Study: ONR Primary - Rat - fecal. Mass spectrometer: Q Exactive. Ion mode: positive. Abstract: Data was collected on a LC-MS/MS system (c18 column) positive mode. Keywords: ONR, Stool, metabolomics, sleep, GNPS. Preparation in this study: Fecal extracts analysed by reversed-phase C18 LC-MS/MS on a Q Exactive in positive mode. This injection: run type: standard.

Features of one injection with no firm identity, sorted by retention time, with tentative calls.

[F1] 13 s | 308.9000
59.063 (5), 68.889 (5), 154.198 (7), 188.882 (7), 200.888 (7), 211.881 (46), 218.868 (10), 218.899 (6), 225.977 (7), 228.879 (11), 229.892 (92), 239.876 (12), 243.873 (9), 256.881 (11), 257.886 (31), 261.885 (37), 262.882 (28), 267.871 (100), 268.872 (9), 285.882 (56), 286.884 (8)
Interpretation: Reads as inorganic or metal-containing ion.

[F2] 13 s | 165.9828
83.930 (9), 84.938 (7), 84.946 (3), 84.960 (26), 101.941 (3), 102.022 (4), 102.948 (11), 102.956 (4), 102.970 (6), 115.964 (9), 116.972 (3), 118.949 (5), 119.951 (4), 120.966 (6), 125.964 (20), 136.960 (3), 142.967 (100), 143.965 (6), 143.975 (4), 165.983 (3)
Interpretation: Reads as inorganic or metal-containing ion.

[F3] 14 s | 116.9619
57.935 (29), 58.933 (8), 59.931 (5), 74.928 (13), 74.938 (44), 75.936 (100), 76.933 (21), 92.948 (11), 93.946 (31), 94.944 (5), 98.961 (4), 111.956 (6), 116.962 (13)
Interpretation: Reads as inorganic or metal-containing ion.

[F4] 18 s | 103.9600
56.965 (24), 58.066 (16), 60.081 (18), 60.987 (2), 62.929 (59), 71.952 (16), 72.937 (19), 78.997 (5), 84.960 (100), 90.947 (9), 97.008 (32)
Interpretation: Reads as inorganic or metal-containing ion.

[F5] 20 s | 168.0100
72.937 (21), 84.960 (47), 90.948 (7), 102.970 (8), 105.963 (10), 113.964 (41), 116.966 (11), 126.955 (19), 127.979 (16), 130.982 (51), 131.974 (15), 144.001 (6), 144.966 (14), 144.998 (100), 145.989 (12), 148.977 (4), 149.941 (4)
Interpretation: Reads as inorganic or metal-containing ion.

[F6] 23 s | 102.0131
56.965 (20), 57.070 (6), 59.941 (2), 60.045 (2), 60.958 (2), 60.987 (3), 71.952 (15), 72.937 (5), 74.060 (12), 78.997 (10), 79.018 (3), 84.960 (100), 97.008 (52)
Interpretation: Reads as inorganic or metal-containing ion.

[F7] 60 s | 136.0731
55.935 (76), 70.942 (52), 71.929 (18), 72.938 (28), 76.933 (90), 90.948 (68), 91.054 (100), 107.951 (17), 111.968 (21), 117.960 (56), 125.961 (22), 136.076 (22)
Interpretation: Reads as inorganic or metal-containing ion.

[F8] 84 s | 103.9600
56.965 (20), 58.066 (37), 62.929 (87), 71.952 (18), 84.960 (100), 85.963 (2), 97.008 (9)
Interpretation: Reads as inorganic or metal-containing ion.
